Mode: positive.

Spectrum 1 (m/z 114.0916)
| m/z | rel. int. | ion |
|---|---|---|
| 56.0648 | 12 |  |
| 72.0808 | 191 | C4H10N+ (C2H2O lost) |
| 79.0542 | 114 | C6H7+ (H2O + NH3 lost) |
| 86.0962 | 17 | C5H12N+ (CO lost) |
| 91.0573 | 14 |  |
| 95.0492 | 19 |  |
| 96.0807 | 62 | C6H10N+ (H2O lost) |
| 97.0760 | 201 |  |
| 114.0912 | 999 | C6H12NO+ precursor |
Interpretation: Ion C6H12NO+, likely [M+H]+ of C6H11NO; structure open. Eluted at 766 s.
Possible structures for C6H11NO [M+H]+ (probability): Caprolactam, OC1=NCCCCC1: 34% | 1-(1-amino-2-methylcyclopropyl)ethanone, CC(=O)C1(N)CC1C: 6% | N-acetylpyrrolidine, CC(=O)N1CCCC1: 4% | something else: 56%

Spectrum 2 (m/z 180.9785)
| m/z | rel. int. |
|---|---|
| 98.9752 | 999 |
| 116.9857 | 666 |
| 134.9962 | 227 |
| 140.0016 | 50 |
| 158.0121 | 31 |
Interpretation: Reads as inorganic or metal-containing ion. Eluted at 749 s.

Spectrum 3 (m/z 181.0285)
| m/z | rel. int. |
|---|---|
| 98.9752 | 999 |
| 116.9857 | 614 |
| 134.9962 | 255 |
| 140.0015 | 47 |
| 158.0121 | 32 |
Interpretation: Reads as inorganic or metal-containing ion. Eluted at 752 s.

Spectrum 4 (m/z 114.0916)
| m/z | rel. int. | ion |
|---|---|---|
| 52.0115 | 13 |  |
| 69.0697 | 51 | C5H9+ (CH3NO lost) |
| 72.0808 | 315 | C4H10N+ (C2H2O lost) |
| 79.0542 | 108 | C6H7+ (H2O + NH3 lost) |
| 91.0571 | 21 |  |
| 96.0808 | 77 | C6H10N+ (H2O lost) |
| 97.0760 | 357 |  |
| 99.1002 | 13 |  |
| 100.0577 | 13 |  |
| 114.0912 | 999 | C6H12NO+ precursor |
Interpretation: Ion C6H12NO+, likely [M+H]+ of C6H11NO; structure open. Eluted at 747 s.

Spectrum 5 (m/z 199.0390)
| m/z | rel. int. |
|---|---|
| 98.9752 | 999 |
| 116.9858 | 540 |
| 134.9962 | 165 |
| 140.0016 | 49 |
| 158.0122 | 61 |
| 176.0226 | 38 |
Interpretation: Reads as inorganic or metal-containing ion. Eluted at 765 s.

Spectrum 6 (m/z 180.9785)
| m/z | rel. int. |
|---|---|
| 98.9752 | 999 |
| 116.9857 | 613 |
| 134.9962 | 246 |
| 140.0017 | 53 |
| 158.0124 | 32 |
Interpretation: Reads as inorganic or metal-containing ion. Eluted at 765 s.

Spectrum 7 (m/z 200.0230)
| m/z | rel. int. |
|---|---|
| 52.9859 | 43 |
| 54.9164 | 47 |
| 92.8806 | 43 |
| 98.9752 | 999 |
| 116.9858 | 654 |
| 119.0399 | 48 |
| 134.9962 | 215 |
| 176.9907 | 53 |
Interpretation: Reads as inorganic or metal-containing ion. Eluted at 758 s.

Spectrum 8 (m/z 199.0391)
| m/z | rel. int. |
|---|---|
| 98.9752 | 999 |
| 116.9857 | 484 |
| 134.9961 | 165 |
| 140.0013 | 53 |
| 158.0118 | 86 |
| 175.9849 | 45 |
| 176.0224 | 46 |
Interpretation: Reads as inorganic or metal-containing ion. Eluted at 748 s.

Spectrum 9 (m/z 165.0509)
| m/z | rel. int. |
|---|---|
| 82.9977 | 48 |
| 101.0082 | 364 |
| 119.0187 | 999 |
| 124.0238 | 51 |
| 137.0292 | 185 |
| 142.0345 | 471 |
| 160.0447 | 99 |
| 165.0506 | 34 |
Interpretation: Likely magnesium adduct ion: MgC6H9N2O2+. Eluted at 754 s.

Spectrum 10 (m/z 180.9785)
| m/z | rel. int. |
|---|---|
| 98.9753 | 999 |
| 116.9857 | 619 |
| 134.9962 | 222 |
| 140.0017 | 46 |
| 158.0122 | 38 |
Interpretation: Reads as inorganic or metal-containing ion. Eluted at 760 s.

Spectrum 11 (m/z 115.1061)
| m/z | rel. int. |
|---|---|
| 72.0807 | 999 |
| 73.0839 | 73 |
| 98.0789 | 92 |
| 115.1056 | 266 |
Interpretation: Ion C5H12N3+, likely [M+H]+ of C5H11N3; structure open. The selected precursor is its M+1 isotope peak. Eluted at 752 s.

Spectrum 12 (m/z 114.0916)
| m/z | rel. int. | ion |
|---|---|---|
| 72.0807 | 310 | C4H10N+ (C2H2O lost) |
| 77.0386 | 12 |  |
| 79.0542 | 113 | C6H7+ (H2O + NH3 lost) |
| 80.9271 | 12 |  |
| 86.0965 | 14 |  |
| 91.0575 | 15 |  |
| 96.0807 | 108 | C6H10N+ (H2O lost) |
| 97.0760 | 358 |  |
| 97.9433 | 12 |  |
| 105.0445 | 14 |  |
| 114.0912 | 999 | C6H12NO+ precursor |
Interpretation: Ion C6H12NO+, likely [M+H]+ of C6H11NO; structure open. Eluted at 753 s.

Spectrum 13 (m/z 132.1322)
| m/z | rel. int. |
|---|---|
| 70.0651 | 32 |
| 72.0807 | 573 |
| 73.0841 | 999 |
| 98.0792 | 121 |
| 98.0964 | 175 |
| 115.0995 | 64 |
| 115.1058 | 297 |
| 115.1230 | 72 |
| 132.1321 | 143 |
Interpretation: Ion formula C5H15N4+; adduct and structure open. The selected precursor is its M+1 isotope peak. Eluted at 757 s.

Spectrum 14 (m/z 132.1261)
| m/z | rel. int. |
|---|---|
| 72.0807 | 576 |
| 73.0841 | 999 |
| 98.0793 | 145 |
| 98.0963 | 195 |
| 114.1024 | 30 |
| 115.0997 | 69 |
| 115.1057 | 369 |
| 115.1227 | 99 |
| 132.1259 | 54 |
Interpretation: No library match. No formula scored well. Low-mass fragments fit 115.1227 C6H15N2+, 72.0807 C4H10N+. Eluted at 761 s.

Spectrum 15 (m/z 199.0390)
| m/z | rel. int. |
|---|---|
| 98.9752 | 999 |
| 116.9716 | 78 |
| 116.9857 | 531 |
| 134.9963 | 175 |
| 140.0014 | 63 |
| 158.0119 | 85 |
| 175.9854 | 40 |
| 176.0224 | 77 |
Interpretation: Reads as inorganic or metal-containing ion. Eluted at 754 s.

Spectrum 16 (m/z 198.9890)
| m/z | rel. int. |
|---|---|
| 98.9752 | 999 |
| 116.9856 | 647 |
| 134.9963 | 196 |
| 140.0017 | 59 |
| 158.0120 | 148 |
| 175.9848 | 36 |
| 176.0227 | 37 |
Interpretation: Likely calcium adduct ion: CaC4H8O5Na+. Eluted at 748 s.

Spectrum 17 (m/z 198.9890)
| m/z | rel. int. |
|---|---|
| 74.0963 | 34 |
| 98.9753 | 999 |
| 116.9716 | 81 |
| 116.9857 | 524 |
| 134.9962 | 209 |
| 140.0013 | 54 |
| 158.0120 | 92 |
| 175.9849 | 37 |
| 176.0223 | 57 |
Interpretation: Likely calcium adduct ion: CaC4H8O5Na+. Eluted at 758 s.

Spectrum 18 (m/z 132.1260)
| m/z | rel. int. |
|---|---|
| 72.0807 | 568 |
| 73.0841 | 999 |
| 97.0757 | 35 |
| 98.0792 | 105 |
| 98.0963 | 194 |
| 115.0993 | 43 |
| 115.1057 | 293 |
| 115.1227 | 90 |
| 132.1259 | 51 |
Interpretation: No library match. No formula scored well. Low-mass fragments fit 115.1227 C6H15N2+, 72.0807 C4H10N+. Eluted at 750 s.

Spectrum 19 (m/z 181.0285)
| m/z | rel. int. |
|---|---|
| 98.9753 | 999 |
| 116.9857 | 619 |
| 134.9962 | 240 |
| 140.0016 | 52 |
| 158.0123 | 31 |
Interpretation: Likely calcium adduct ion: CaC6H9N2O2+. Eluted at 757 s.

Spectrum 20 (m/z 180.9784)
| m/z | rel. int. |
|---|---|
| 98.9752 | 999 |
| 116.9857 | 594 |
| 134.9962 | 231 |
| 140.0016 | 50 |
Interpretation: Reads as inorganic or metal-containing ion. Eluted at 754 s.

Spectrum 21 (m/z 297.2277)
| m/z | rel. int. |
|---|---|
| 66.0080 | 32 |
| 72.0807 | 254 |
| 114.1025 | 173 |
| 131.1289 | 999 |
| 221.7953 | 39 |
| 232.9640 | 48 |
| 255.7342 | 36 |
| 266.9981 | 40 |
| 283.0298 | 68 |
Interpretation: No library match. No formula scored well. Low-mass fragments fit 131.1289 C5H15N4+, 114.1025 C5H12N3+, 72.0807 C4H10N+. Eluted at 760 s.

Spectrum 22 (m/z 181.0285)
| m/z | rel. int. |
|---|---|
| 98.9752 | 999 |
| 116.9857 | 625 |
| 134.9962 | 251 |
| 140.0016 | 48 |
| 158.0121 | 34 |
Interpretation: Reads as inorganic or metal-containing ion. Eluted at 763 s.

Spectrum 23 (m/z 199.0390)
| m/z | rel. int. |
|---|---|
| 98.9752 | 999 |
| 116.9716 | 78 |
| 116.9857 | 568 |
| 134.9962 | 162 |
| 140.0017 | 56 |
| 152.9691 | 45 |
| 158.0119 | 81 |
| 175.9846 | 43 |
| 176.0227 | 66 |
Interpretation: Reads as inorganic or metal-containing ion. Eluted at 760 s.

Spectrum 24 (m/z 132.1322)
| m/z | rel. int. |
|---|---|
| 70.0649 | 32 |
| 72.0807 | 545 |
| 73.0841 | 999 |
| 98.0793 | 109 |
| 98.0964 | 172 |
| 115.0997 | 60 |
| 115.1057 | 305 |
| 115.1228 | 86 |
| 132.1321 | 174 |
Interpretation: Ion formula C5H15N4+; adduct and structure open. The selected precursor is its M+1 isotope peak. Eluted at 752 s.

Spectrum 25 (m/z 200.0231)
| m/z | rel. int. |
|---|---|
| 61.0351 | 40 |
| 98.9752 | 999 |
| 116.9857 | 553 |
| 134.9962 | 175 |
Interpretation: Reads as inorganic or metal-containing ion. Eluted at 763 s.

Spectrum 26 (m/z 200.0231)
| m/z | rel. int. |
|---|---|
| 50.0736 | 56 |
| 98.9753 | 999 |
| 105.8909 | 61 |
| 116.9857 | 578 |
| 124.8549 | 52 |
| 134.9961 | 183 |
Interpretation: Reads as inorganic or metal-containing ion. Eluted at 752 s.

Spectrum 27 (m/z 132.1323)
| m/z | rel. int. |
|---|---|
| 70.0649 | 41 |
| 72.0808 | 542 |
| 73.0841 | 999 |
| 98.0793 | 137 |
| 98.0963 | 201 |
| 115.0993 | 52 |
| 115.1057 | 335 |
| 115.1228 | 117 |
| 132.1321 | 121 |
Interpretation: Ion formula C5H15N4+; adduct and structure open. The selected precursor is its M+1 isotope peak. Eluted at 763 s.

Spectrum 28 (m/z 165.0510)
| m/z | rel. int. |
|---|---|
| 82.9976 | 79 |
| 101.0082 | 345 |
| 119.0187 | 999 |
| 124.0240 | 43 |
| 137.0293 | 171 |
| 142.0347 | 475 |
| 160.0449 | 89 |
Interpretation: Likely magnesium adduct ion: MgC6H9N2O2+. Eluted at 766 s.

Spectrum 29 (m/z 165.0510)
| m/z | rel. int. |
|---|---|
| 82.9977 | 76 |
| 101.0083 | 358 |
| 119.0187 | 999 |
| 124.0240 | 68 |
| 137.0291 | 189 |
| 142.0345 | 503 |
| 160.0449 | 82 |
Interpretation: Likely magnesium adduct ion: MgC6H9N2O2+. Eluted at 759 s.

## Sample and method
Mass spectrometer: Thermo Fusion
This injection: material: metabolite standards; method: positive ion mode; run type: standard
Title: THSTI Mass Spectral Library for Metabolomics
